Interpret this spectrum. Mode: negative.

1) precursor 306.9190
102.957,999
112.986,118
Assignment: Likely salt cluster ion: C4O4ClF6Na2-. Estimated probability 0.94. tR 13.5 min. Collision energy 30.

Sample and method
Species: Helicoverpa armigera
MS platform: Thermo Fusion Tribrid Orbitrap
Preparation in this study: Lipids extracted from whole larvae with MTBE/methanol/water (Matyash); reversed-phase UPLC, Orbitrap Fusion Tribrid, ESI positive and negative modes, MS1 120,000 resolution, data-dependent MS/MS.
Material: whole larvae
Treatment: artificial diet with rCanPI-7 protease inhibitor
Medium: artificial diet
Time: late response (48 h)
Method: negative mode
Study: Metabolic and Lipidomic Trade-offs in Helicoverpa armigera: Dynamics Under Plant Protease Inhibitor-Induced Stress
